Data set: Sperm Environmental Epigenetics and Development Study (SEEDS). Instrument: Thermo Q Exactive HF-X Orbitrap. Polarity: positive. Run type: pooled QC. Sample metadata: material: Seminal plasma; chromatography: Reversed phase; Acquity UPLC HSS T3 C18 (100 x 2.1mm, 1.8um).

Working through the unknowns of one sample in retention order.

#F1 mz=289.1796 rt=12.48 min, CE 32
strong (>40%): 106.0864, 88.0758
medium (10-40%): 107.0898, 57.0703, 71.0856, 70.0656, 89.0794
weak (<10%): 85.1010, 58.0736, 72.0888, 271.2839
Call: Small ions: 88.0758 C4H10NO+, 71.0856 C5H11+, 57.0703 C4H9+. No confident formula. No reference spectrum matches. The spectrum may be mixed.

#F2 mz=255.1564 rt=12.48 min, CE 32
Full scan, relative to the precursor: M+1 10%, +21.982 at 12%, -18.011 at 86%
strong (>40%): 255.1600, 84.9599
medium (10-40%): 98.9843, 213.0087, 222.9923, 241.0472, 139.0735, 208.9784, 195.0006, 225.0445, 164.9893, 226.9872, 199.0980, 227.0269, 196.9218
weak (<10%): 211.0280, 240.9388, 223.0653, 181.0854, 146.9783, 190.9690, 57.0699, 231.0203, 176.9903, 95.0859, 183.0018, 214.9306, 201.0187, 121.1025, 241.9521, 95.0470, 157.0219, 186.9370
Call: Small ions: 57.0699 C4H9+. No confident formula. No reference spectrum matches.

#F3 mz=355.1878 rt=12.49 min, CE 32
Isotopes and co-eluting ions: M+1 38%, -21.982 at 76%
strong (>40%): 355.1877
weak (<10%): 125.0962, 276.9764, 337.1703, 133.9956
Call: Ion formula probably C20H28NaO4+. This scan alone may not settle the call.

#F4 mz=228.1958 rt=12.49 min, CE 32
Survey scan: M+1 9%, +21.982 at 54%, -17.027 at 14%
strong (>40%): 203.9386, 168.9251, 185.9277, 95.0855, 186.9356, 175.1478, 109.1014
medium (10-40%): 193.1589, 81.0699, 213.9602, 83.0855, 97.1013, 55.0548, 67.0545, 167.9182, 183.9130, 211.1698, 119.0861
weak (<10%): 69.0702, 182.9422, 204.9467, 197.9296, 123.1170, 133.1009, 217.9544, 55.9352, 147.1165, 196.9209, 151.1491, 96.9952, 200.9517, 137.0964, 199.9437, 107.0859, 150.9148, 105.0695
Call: Precursor loses NH3 to 211.1698, H2O + NH3 to 193.1589. Main product ions: 175.1478 C13H19+, 95.0855 C7H11+. Composition C13H26NO2+; not identified further. Some main peaks are unassigned, so the spectrum may be mixed.

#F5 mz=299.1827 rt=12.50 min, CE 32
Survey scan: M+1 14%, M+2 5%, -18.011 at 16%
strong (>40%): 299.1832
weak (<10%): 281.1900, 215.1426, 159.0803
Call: Ion formula probably C20H25O2+. What was isolated is the M+2 isotope of that ion. Estimated probability 0.71.

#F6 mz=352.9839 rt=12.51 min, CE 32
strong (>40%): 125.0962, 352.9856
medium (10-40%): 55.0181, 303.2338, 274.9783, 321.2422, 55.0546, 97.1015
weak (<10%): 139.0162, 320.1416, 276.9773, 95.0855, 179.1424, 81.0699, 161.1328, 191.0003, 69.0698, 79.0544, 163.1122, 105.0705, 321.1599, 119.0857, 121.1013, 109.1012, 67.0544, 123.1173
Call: Reads as inorganic or metal-containing ion. This scan alone may not settle the call. Estimated probability 0.78. The spectrum may be mixed.

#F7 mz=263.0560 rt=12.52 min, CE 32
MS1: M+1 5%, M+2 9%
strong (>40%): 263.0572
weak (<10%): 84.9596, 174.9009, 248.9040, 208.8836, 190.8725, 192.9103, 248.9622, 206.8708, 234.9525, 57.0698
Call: Reads as inorganic or metal-containing ion. Estimated probability 0.80.

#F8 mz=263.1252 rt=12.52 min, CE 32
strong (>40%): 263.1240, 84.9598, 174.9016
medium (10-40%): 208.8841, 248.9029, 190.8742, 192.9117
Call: Reads as inorganic or metal-containing ion. Estimated probability 0.80. The spectrum may be mixed.

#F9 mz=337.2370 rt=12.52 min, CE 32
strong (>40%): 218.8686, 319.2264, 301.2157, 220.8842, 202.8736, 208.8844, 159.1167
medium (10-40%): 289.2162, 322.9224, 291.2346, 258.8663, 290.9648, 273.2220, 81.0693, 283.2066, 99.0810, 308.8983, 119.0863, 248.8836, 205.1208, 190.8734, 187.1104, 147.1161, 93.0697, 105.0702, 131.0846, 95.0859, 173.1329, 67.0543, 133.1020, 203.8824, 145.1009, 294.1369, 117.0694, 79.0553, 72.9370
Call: Precursor loses H2O to 319.2264, 2 H2O to 301.2157. Fragments: 319.2264 C20H31O3+, 301.2157 C20H29O2+. Composition C20H33O4+; not identified further. The spectrum may be mixed.

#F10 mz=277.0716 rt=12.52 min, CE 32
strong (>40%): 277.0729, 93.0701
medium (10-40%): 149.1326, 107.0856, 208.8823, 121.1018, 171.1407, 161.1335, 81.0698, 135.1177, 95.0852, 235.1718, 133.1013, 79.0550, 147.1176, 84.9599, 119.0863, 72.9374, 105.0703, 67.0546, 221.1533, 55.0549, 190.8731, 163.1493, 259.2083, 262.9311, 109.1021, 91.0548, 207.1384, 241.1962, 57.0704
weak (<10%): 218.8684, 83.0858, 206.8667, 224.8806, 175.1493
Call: Reads as inorganic or metal-containing ion. This scan alone may not settle the call. Estimated probability 0.78. The spectrum may be mixed.

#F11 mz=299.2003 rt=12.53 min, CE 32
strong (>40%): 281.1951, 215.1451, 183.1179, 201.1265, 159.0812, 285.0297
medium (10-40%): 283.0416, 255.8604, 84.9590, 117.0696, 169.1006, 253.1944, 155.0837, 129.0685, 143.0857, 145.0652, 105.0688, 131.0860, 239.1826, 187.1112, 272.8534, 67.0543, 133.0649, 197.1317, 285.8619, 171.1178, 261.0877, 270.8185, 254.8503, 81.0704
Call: Precursor loses CH2O2 to 253.1944. Composition C20H27O2+; not identified further. This scan alone may not settle the call. The spectrum may be mixed.

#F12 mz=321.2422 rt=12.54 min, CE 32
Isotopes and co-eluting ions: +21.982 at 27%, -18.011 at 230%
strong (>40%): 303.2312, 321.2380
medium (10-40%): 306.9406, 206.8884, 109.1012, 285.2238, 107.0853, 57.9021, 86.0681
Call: Precursor loses H2O to 303.2312. Small ions: 109.1012 C8H13+, 107.0853 C8H11+. No confident formula. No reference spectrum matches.

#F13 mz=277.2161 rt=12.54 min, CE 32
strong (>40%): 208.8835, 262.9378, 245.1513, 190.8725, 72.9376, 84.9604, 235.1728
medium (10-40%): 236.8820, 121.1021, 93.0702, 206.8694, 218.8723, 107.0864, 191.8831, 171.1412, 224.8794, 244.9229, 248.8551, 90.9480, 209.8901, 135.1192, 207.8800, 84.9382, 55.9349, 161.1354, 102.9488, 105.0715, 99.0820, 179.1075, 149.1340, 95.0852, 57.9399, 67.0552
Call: Composition C18H29O2+; not identified further. This scan alone may not settle the call. The spectrum may be mixed.

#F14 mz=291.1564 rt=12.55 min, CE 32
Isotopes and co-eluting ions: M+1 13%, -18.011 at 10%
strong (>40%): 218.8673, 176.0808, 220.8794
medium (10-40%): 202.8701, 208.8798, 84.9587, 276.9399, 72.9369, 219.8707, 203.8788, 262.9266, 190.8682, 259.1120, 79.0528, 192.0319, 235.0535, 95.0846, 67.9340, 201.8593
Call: Reads as inorganic or metal-containing ion. Estimated probability 0.80.

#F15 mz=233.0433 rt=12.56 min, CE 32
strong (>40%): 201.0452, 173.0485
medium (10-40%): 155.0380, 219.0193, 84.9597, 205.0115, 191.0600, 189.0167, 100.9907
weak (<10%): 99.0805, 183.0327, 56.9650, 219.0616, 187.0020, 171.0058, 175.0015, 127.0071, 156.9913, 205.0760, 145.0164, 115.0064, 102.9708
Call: No confident formula. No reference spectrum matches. The spectrum may be mixed.

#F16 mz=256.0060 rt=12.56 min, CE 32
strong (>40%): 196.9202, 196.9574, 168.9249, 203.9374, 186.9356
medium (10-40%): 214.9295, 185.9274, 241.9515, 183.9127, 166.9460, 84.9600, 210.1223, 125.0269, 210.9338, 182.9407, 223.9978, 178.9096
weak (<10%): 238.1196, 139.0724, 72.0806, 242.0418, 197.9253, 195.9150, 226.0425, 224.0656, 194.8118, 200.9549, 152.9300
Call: Reads as inorganic or metal-containing ion. Estimated probability 0.80. The spectrum may be mixed.
